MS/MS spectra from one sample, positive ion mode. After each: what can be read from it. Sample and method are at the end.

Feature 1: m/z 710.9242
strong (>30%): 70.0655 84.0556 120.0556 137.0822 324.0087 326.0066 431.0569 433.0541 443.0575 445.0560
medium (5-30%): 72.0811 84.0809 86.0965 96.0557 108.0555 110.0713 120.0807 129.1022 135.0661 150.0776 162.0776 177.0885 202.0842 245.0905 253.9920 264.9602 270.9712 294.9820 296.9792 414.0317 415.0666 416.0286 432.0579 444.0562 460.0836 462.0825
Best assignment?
Fragments with one fitting formula: 120.0807 C8H10N+, 86.0965 C5H12N+, 84.0809 C5H10N+, 72.0811 C4H10N+, 70.0655 C4H8N+. Possible markers: 86.0965 (leucine or isoleucine immonium), 70.0655 (proline immonium). Formula: undetermined. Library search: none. Eluted at 2.5 min.

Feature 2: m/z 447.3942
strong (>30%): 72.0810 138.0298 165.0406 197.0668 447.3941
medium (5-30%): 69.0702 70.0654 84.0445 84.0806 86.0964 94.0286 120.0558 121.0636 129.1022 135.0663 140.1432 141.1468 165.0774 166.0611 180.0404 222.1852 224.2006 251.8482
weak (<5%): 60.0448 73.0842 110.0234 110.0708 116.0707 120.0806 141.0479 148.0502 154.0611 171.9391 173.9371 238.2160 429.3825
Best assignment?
Fragments with one fitting formula: 140.1432 C9H18N+, 120.0806 C8H10N+, 116.0707 C5H10NO2+, 110.0708 C5H8N3+, 110.0234 C5H4NO2+, 86.0964 C5H12N+, 84.0806 C5H10N+, 84.0445 C4H6NO+, 72.0810 C4H10N+, 70.0654 C4H8N+, 69.0702 C5H9+. Possible markers: 86.0964 (leucine or isoleucine immonium), 70.0654 (proline immonium). Formula: undetermined. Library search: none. Eluted at 2.5 min.

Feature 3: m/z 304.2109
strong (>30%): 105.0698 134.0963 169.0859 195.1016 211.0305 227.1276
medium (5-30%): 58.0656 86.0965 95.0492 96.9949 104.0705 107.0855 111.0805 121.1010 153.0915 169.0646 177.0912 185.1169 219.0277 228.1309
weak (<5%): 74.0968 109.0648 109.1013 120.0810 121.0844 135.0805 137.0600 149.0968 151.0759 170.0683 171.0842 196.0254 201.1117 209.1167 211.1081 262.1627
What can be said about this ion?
Ion formula probably C15H30NO5+. Estimated probability 0.65. Eluted at 2.6 min.
Peaks:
  m/z 95.0492 C6H7O+
  m/z 105.0698 C8H9+
  m/z 107.0855 C8H11+
  m/z 111.0805 C7H11O+
  m/z 121.1010 C9H13+
  m/z 153.0915 C9H13O2+
  m/z 185.1169 C10H17O3+
  m/z 227.1276 C12H19O4+ (C3H11NO lost)

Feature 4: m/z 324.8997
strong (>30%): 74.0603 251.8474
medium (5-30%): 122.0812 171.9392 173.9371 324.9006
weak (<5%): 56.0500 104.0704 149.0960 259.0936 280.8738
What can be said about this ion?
Fragments with one fitting formula: 122.0812 C4H12NO3+, 74.0603 C3H8NO+. Formula: undetermined. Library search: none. Eluted at 2.6 min.

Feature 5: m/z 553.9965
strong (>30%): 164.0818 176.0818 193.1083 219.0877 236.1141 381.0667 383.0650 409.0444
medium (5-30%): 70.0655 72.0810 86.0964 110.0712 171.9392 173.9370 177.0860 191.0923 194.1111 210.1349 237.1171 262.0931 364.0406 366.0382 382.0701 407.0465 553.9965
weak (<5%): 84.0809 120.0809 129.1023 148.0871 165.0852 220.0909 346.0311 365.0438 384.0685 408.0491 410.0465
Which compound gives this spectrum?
Fragments with one fitting formula: 86.0964 C5H12N+, 72.0810 C4H10N+, 70.0655 C4H8N+. Formula: undetermined. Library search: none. Eluted at 2.6 min.

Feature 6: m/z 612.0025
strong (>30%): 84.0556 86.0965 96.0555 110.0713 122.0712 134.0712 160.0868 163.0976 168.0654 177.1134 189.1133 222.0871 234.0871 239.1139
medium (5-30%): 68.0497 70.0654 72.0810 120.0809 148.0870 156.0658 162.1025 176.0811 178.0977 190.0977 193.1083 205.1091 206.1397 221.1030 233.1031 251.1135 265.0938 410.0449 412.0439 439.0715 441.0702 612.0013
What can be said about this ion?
Fragments with one fitting formula: 156.0658 C7H10NO3+, 120.0809 C8H10N+, 86.0965 C5H12N+, 72.0810 C4H10N+, 70.0654 C4H8N+, 68.0497 C4H6N+. Possible markers: 120.0809 (phenylalanine immonium), 86.0965 (leucine or isoleucine immonium), 70.0654 (proline immonium). Formula: undetermined. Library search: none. Eluted at 2.6 min.

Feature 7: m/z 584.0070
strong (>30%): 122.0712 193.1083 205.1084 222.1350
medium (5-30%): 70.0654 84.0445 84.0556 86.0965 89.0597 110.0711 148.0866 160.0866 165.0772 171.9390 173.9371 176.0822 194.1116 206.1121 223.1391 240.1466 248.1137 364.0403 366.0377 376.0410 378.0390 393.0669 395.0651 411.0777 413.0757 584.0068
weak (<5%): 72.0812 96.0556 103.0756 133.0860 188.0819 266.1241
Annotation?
Fragments with one fitting formula: 160.0866 C9H10N3+, 148.0866 C8H10N3+, 110.0711 C5H8N3+, 89.0597 C4H9O2+, 86.0965 C5H12N+, 84.0445 C4H6NO+, 70.0654 C4H8N+. Formula: undetermined. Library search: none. Eluted at 2.7 min.

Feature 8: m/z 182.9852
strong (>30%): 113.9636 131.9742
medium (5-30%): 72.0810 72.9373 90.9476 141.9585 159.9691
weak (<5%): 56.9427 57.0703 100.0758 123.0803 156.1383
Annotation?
Likely iron adduct ion: FeC5H7N2O2+. Estimated probability 0.82. Eluted at 2.7 min.

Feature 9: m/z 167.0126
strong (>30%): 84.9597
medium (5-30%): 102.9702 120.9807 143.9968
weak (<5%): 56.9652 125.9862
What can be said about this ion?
Likely inorganic or metal-containing ion. Estimated probability 0.80. Eluted at 2.7 min.

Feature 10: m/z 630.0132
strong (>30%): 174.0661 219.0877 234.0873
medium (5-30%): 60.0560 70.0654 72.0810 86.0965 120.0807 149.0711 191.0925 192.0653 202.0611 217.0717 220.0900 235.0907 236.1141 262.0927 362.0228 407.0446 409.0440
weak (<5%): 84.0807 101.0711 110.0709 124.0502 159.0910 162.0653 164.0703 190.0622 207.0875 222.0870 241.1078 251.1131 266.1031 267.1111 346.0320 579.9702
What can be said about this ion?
Fragments with one fitting formula: 120.0807 C8H10N+, 86.0965 C5H12N+, 72.0810 C4H10N+, 70.0654 C4H8N+. Possible markers: 86.0965 (leucine or isoleucine immonium), 70.0654 (proline immonium). Formula: undetermined. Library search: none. Eluted at 2.8 min.

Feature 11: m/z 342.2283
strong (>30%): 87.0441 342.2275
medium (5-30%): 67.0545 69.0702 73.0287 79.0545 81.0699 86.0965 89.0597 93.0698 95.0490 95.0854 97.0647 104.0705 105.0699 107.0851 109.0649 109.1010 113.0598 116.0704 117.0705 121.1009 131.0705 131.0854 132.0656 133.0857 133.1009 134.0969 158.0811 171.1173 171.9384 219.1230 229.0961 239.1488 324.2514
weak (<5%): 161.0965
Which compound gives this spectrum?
Ion formula probably C18H32NO5+. Estimated probability 0.59. Eluted at 2.8 min.
Peaks:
  m/z 67.0545 C5H7+
  m/z 69.0702 C5H9+
  m/z 73.0287 C3H5O2+
  m/z 79.0545 C6H7+
  m/z 81.0699 C6H9+
  m/z 86.0965 C5H12N+
  m/z 87.0441 C4H7O2+
  m/z 93.0698 C7H9+
  m/z 95.0490 C6H7O+
  m/z 95.0854 C7H11+
  m/z 97.0647 C6H9O+
  m/z 104.0705 C4H10NO2+
  m/z 105.0699 C8H9+
  m/z 107.0851 C8H11+
  m/z 109.0649 C7H9O+
  m/z 109.1010 C8H13+
  m/z 113.0598 C6H9O2+
  m/z 116.0704 C5H10NO2+
  m/z 117.0705 C9H9+
  m/z 121.1009 C9H13+
  m/z 131.0705 C6H11O3+
  m/z 131.0854 C10H11+
  m/z 132.0656 C5H10NO3+
  m/z 133.1009 C10H13+
  m/z 134.0969 C9H12N+
  m/z 158.0811 C7H12NO3+
  m/z 161.0965 C11H13O+
  m/z 171.1173 C13H15+
  m/z 219.1230 C10H19O5+
  m/z 342.2275 C18H32NO5+ (precursor)

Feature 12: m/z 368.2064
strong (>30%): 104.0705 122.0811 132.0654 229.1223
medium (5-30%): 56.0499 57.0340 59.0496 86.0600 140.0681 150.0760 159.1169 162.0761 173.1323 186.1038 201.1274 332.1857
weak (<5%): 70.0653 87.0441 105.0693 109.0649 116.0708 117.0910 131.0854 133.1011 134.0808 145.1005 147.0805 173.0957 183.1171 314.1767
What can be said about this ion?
C19H30NO6+; most likely C19H29NO6 as [M+H]+. No structure assigned. Estimated probability 0.84. Eluted at 2.8 min.
Peaks:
  m/z 56.0499 C3H6N+
  m/z 57.0340 C3H5O+
  m/z 59.0496 C3H7O+
  m/z 86.0600 C4H8NO+
  m/z 104.0705 C4H10NO2+
  m/z 105.0693 C8H9+
  m/z 122.0811 C4H12NO3+
  m/z 132.0654 C5H10NO3+
  m/z 150.0760 C5H12NO4+
  m/z 159.1169 C12H15+
  m/z 162.0761 C6H12NO4+
  m/z 173.0957 C12H13O+
  m/z 173.1323 C13H17+
  m/z 186.1038 C13H14O+•
  m/z 201.1274 C14H17O+
  m/z 332.1857 C19H26NO4+ (2 H2O lost)

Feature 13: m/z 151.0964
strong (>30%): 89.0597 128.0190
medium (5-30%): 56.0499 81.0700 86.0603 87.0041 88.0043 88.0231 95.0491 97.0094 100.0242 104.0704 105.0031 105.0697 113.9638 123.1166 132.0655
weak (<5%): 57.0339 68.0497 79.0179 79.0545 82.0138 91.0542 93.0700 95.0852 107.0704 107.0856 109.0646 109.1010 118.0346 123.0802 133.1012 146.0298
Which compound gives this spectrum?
Tentatively Triethylene glycol, OCCOCCOCCO (C6H14O4, [M+H]+). Eluted at 2.8 min.

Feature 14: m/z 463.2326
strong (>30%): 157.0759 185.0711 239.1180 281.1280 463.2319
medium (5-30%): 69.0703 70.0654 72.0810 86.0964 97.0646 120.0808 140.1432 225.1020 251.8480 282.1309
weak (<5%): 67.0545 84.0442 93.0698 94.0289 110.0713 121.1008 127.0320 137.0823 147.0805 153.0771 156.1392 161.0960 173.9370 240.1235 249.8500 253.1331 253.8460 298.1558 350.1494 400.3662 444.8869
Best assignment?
Ion formula probably C26H31N4O4+. Estimated probability 0.73. Eluted at 2.8 min.
Peaks:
  m/z 69.0703 C5H9+
  m/z 70.0654 C4H8N+
  m/z 72.0810 C4H10N+
  m/z 86.0964 C5H12N+
  m/z 97.0646 C6H9O+
  m/z 120.0808 C8H10N+
  m/z 140.1432 C9H18N+
  m/z 157.0759 C10H9N2+
  m/z 185.0711 C11H9N2O+
  m/z 225.1020 C14H13N2O+
  m/z 239.1180 C15H15N2O+
  m/z 253.1331 C16H17N2O+
  m/z 281.1280 C17H17N2O2+
  m/z 350.1494 C20H20N3O3+
  m/z 463.2319 C26H31N4O4+ (precursor)

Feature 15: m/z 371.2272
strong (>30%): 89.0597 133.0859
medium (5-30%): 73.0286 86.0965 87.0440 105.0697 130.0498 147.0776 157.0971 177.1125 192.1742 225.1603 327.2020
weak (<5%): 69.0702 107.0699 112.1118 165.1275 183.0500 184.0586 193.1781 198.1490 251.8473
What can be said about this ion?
Ion formula probably C16H35O9+. This ion alone may not settle the call. Estimated probability 0.74. Eluted at 2.8 min.
Peaks:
  m/z 73.0286 C3H5O2+
  m/z 87.0440 C4H7O2+
  m/z 89.0597 C4H9O2+
  m/z 105.0697 C8H9+
  m/z 133.0859 C6H13O3+
  m/z 177.1125 C8H17O4+
  m/z 183.0500 C5H11O7+
  m/z 327.2020 C14H31O8+ (C2H4O lost)

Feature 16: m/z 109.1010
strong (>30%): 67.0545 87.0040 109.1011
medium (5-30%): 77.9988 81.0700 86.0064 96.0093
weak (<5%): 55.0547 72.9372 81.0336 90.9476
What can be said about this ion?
Ion formula C8H13+; adduct and structure open. This scan alone may not settle the call. Much of the strong signal is not assigned to this ion. Eluted at 2.8 min.

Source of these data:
Source given for the study: environmental samples
Acquired on: Q Exactive
Preparation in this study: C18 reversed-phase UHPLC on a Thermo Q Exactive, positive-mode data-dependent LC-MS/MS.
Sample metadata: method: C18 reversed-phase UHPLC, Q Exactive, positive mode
Study: EMP 500 Metabolomics
